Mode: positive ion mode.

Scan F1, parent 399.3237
135.1179 : 100; 121.1020 : 93; 191.1799 : 87 = C14H23+; 133.1008 : 85; 177.1249 : 83; 149.1325 : 70 = C11H17+; 107.0861 : 59 = C8H11+; 147.1181 : 55; 203.1812 : 52; 195.1372 : 51 = C12H19O2+; 109.1014 : 46 = C8H13+; 189.1643 : 43 = C14H21+; 119.0859 : 41 = C9H11+; 173.1315 : 36 = C13H17+
Which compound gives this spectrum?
Best ion formula, uncertain: C27H43O2+. Confidence 0.82. RT = 6.8 min

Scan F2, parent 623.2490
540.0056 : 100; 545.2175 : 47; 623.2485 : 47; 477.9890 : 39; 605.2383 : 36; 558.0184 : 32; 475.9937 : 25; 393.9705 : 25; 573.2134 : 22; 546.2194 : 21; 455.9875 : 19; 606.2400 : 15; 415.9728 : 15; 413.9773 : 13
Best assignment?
Ion C35H35N4O7+, likely [M+H]+ of C35H34N4O7; structure open. RT = 6.8 min

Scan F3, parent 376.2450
376.2463 : 100 = precursor; 264.1190 : 41; 204.1003 : 18 = C10H15NNaO2+; 316.2267 : 15 = C20H30NO2+; 136.1109 : 10; 251.1783 : 10 = C19H23+; 250.1699 : 10; 164.1075 : 7 = C10H14NO+; 249.1630 : 6 = C19H21+; 200.1279 : 6 = C10H18NO3+; 208.1237 : 6; 209.1334 : 5; 317.2261 : 4; 155.1098 : 4
What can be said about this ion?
Best ion formula, uncertain: C20H35NNaO4+. This scan alone may not settle the call. Confidence 0.79. RT = 6.9 min

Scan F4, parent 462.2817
462.2798 : 100 = precursor; 208.1300 : 66 = C10H19NNaO2+; 181.1201 : 56 = C9H18NaO2+; 299.1615 : 46 = C17H24NaO3+; 133.1016 : 46; 401.3024 : 43; 402.2596 : 40 = C22H37NNaO4+; 177.0922 : 37; 209.1329 : 34 = C16H17+; 119.0855 : 33 = C9H11+; 175.1133 : 32; 161.1326 : 31 = C12H17+; 187.1456 : 30; 161.0925 : 29
Which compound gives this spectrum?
Best ion formula, uncertain: C24H41NNaO6+. Confidence 0.60. RT = 6.9 min

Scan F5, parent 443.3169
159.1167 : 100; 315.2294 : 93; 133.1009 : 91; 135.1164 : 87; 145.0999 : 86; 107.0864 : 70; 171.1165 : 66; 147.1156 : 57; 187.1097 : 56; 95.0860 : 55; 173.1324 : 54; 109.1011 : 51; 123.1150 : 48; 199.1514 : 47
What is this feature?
Composition C28H43O4+; not identified further. This scan alone may not settle the call. RT = 6.9 min

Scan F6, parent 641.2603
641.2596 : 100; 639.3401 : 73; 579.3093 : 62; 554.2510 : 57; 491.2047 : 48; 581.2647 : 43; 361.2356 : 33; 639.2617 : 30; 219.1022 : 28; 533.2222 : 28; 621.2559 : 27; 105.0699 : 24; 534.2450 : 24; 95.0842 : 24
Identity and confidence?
Best ion formula, uncertain: C35H37N4O8+. This scan alone may not settle the call. RT = 6.9 min

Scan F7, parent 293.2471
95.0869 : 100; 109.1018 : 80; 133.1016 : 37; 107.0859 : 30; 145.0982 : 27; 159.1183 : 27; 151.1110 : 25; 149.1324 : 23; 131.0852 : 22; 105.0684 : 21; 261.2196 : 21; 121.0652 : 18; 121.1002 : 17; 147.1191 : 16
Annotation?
Best ion formula, uncertain: C19H33O2+. This scan alone may not settle the call. RT = 6.9 min

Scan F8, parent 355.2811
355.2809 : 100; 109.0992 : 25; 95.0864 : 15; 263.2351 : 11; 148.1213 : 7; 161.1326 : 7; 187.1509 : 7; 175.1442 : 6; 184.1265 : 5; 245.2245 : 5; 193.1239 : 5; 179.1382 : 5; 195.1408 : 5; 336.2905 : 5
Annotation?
No confident formula. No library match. RT = 6.9 min

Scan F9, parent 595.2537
595.2536 : 100 = precursor; 535.2339 : 33 = C32H31N4O4+; 536.2368 : 11; 567.2595 : 9 = C33H35N4O5+; 507.2373 : 4 = C31H31N4O3+; 553.2780 : 4; 568.2626 : 3; 553.3469 : 3; 462.2036 : 3; 463.2102 : 3; 537.2369 : 2; 435.2185 : 2; 508.2404 : 1; 494.2249 : 1
Which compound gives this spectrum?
Ion C34H35N4O6+, likely [M+H]+ of C34H34N4O6; structure open. This scan alone may not settle the call. Confidence 0.76. RT = 7.0 min

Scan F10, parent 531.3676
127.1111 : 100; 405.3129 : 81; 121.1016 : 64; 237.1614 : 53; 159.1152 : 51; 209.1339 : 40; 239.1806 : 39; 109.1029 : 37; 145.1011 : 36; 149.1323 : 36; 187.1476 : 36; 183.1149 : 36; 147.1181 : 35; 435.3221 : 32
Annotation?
Best ion formula, uncertain: C32H51O6+. RT = 7.0 min

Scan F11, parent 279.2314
95.0858 : 100 = C7H11+; 109.1018 : 58 = C8H13+; 123.1163 : 25 = C9H15+; 121.1010 : 21; 131.0852 : 21 = C10H11+; 105.0709 : 18; 107.0863 : 18 = C8H11+; 135.1157 : 17 = C10H15+; 119.0853 : 15 = C9H11+; 110.1040 : 15; 279.2311 : 14 = precursor; 133.1008 : 11; 173.1318 : 9; 159.1203 : 8
Annotation?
A weak lead: FA 18:3, C18H30O2, [M+H]+. Confidence 0.53. RT = 7.1 min

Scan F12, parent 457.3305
135.0446 : 100 = C8H7O2+; 133.1009 : 95; 109.0651 : 92 = C7H9O+; 135.1160 : 91 = C10H15+; 163.1483 : 64 = C12H19+; 121.1015 : 61; 147.1166 : 60 = C11H15+; 95.0859 : 60 = C7H11+; 149.1327 : 52 = C11H17+; 109.1002 : 51 = C8H13+; 161.1332 : 48 = C12H17+; 189.1631 : 47 = C14H21+; 119.0862 : 46 = C9H11+; 107.0860 : 44 = C8H11+
Which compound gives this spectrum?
Composition C29H45O4+; not identified further. This scan alone may not settle the call. Confidence 0.96. RT = 7.1 min

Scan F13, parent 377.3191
157.1009 : 100 = C12H13+; 377.3190 : 73 = precursor; 159.1166 : 53 = C12H15+; 158.1039 : 12; 149.1315 : 11 = C11H17+; 252.1861 : 10 = C19H24+•; 253.1941 : 10 = C19H25+; 171.1162 : 10 = C13H15+; 251.1787 : 9 = C19H23+; 197.1314 : 8 = C15H17+; 142.0775 : 7; 211.1472 : 7 = C16H19+; 160.1195 : 7; 237.1637 : 6 = C18H21+
Best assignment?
Best ion formula, uncertain: C28H41+. Confidence 0.75. RT = 7.2 min

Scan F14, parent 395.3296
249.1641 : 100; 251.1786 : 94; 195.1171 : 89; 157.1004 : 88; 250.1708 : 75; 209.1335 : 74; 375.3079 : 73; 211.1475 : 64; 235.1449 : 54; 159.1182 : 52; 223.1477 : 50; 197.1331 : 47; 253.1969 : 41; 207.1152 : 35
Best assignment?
Best ion formula, uncertain: C28H43O+. Another ion of the same compound would help confirm this. RT = 7.2 min

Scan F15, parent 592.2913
532.2694 : 100 = C33H34N5O2+; 533.2732 : 41; 592.2903 : 27 = precursor; 560.2638 : 9 = C34H34N5O3+; 534.2775 : 7; 473.2300 : 6; 503.2434 : 5 = C32H31N4O2+; 487.2631 : 4; 461.2309 : 4; 515.2432 : 4; 561.2711 : 3; 504.2707 : 3
Identity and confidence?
Ion C35H38N5O4+, likely [M+H]+ of C35H37N5O4; structure open. Class: Tetrapyrroles and derivatives. Confidence 0.73. RT = 7.2 min

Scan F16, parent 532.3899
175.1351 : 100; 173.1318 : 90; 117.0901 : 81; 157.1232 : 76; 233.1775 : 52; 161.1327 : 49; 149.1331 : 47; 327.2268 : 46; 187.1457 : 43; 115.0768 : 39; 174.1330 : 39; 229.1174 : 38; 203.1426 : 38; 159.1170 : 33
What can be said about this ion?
By mass alone: 173.1318 C13H17+, 161.1327 C12H17+, 159.1170 C12H15+, 149.1331 C11H17+. No confident formula. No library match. RT = 7.2 min

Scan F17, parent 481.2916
481.2926 : 100 = precursor; 355.2239 : 68 = C21H32NaO3+; 356.2274 : 15; 373.2358 : 3
What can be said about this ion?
Ion C28H42NaO5+, likely [M+Na]+ of C28H42O5; structure open. Class: Prenol lipids. Confidence 0.83. RT = 7.3 min.
Structure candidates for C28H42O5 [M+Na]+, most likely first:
  Chaxine B, CC(C)C(C)C=CC(C)C1CCC2C(=CC(=O)OC3(C)CCC(O)CC3=O)C(=O)CCC21C: 0.30
  CC(C)C(C)C=CC(C)C1CCC2C(=CC(=O)OC3CCC(C)(O)C(=O)C3)C(=O)CCC21C: 0.05
  other: 0.65

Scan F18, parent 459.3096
149.1324 : 100 = C11H17+; 315.2310 : 88 = C21H31O2+; 191.1055 : 52 = C12H15O2+; 219.2103 : 45 = C16H27+; 245.1536 : 34 = C16H21O2+; 107.0851 : 21 = C8H11+; 147.1159 : 21 = C11H15+; 316.2343 : 20; 163.1485 : 19 = C12H19+; 135.1164 : 18 = C10H15+; 231.1369 : 17 = C15H19O2+; 199.1468 : 16; 173.0958 : 15 = C12H13O+; 150.1357 : 14
What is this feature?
Ion C28H43O5+, likely [M+H]+ of C28H42O5; structure open. Confidence 0.85. RT = 7.3 min.
Structure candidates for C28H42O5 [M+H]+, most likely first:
  Chaxine B, CC(C)C(C)C=CC(C)C1CCC2C(=CC(=O)OC3(C)CCC(O)CC3=O)C(=O)CCC21C: 0.19
  other: 0.81

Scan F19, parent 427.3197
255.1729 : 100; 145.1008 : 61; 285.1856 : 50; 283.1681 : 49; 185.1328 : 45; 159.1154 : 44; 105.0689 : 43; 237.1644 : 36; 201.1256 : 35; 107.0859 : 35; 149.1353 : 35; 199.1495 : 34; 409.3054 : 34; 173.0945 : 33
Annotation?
Formula candidates: C28H43O3+, score 0.91. If C28H43O3+: fragment formulas: 285.1856 C19H25O2+, 283.1681 C19H23O2+, 255.1729 C18H23O+, 237.1644 C18H21+, 185.1328 C14H17+, 107.0859 C8H11+, 105.0689 C8H9+. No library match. RT = 7.4 min

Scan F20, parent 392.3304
392.3305 : 100 = precursor; 375.3041 : 29 = C28H39+; 172.1122 : 21 = C12H14N+; 249.1639 : 14 = C19H21+; 250.1707 : 12 = C19H22+•; 376.3068 : 11; 174.1273 : 6 = C12H16N+; 223.1484 : 6 = C17H19+; 251.1771 : 5; 157.1012 : 5 = C12H13+; 209.1322 : 5 = C16H17+; 173.1190 : 5 = C12H15N+•; 235.1477 : 4 = C18H19+; 197.1330 : 4 = C15H17+
What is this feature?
Best ion formula, uncertain: C28H42N+. This scan alone may not settle the call. Confidence 0.74. RT = 7.4 min

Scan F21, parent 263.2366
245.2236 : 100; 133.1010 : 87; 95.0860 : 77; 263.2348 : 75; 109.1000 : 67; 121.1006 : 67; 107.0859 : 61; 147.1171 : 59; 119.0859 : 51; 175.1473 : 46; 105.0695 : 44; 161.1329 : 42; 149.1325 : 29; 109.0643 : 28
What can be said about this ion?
By mass alone: 161.1329 C12H17+, 149.1325 C11H17+, 147.1171 C11H15+, 119.0859 C9H11+, 107.0859 C8H11+, 105.0695 C8H9+, 95.0860 C7H11+. No confident formula. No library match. RT = 7.4 min

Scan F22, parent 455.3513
455.3519 : 100 = precursor; 421.3457 : 37; 439.3564 : 21; 437.3402 : 17 = C30H45O2+; 193.1582 : 16 = C13H21O+; 175.1476 : 13 = C13H19+; 422.3503 : 8; 215.1429 : 7 = C15H19O+; 403.3355 : 6; 121.1011 : 5; 161.1327 : 5 = C12H17+; 438.3464 : 5; 133.1003 : 5; 173.1323 : 5 = C13H17+
Annotation?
Composition C30H47O3+; not identified further. Confidence 0.99. RT = 7.4 min

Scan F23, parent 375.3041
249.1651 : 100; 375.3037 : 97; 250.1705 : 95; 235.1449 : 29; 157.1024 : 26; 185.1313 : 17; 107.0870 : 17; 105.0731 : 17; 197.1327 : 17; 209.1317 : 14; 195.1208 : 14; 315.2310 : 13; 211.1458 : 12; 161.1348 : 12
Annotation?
Best ion formula, uncertain: C28H39+. This scan alone may not settle the call. RT = 7.4 min

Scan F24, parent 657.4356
267.1215 : 100 = C14H19O5+; 323.1840 : 97 = C18H27O5+; 415.1750 : 24 = C23H27O7+; 324.1877 : 22; 490.1998 : 21; 527.2987 : 20 = C31H43O7+; 219.1737 : 18 = C15H23O+; 163.1127 : 16; 605.2413 : 16; 471.2380 : 15 = C27H35O7+; 433.1821 : 14; 149.0597 : 12 = C9H9O2+; 491.2020 : 12; 416.1806 : 11
Which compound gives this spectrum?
Tentatively CC(C)(C)c1cc(CCC(=O)OCC(CO)(CO)COC(=O)CCc2cc(C(C)(C)C)c(O)c(C(C)(C)C)c2)cc(C(C)(C)C)c1O (C39H60O8, [M+H]+). Class: Benzene and substituted derivatives. Confidence 0.62. RT = 7.5 min.
Structure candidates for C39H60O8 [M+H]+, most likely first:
  CC(C)(C)c1cc(CCC(=O)OCC(CO)(CO)COC(=O)CCc2cc(C(C)(C)C)c(O)c(C(C)(C)C)c2)cc(C(C)(C)C)c1O: 0.62
  CC(C)(C)c1cc(CCC(=O)OCC(C)(COC(=O)CCc2cc(C(C)(C)C)c(O)c(C(C)(C)C)c2)C(O)O)cc(C(C)(C)C)c1O: 0.07
  other: 0.31

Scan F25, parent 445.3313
189.0905 : 100 = C12H13O2+; 409.3085 : 45 = C28H41O2+; 285.1864 : 42; 161.0962 : 37 = C11H13O+; 353.2826 : 35 = C25H37O+; 239.1807 : 31; 135.0802 : 31 = C9H11O+; 147.1156 : 31; 133.1020 : 28; 109.1024 : 28; 143.0867 : 22; 201.1629 : 22 = C15H21+; 145.1018 : 21; 107.0871 : 21
Identity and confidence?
Ion C28H45O4+, likely [M+H]+ of C28H44O4; structure open. Confidence 0.81. RT = 7.5 min

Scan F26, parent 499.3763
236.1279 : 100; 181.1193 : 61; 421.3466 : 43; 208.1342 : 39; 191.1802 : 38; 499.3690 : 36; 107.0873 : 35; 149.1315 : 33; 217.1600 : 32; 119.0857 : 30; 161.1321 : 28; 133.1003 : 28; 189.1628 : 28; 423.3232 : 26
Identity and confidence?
Composition C32H51O4+; not identified further. RT = 7.5 min

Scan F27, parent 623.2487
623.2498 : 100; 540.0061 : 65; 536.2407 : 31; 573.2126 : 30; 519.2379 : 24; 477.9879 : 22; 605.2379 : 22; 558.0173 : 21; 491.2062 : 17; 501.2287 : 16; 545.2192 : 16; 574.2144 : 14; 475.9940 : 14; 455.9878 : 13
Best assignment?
Ion C35H35N4O7+, likely [M+H]+ of C35H34N4O7; structure open. RT = 7.6 min

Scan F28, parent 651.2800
651.2798 : 100 = precursor; 593.2744 : 21 = C35H37N4O5+; 591.2590 : 10 = C35H35N4O5+; 594.2776 : 7; 533.2539 : 4; 592.2627 : 3; 595.2791 : 1; 460.2224 : 1 = C27H30N3O4+; 534.2567 : 1; 619.2523 : 1 = C36H35N4O6+; 461.2301 : 1; 575.2654 : 1 = C35H35N4O4+; 505.2211 : 1; 635.2809 : 1
What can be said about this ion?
Best ion formula, uncertain: C37H39N4O7+. This scan alone may not settle the call. Confidence 0.76. RT = 7.6 min

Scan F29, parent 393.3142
209.1331 : 100 = C16H17+; 223.1465 : 88; 267.1751 : 88 = C19H23O+; 249.1629 : 88 = C19H21+; 227.1425 : 86 = C16H19O+; 241.1569 : 75; 221.1324 : 58 = C17H17+; 197.1325 : 49 = C15H17+; 211.1472 : 45 = C16H19+; 305.2259 : 43 = C23H29+; 251.1797 : 42 = C19H23+; 195.1167 : 41 = C15H15+; 235.1488 : 39 = C18H19+; 375.3019 : 34
What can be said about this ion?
Best ion formula, uncertain: C28H41O+. Confidence 0.80. RT = 7.6 min

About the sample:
Sample origin: Atta texana
Acquired on: maXis
Sample metadata: material: fungus garden; setting: fungus garden layer A; method: C18 reversed phase LC, maXis Q-TOF, ESI positive; extract: dichloromethane-methanol (2:1)
Dataset: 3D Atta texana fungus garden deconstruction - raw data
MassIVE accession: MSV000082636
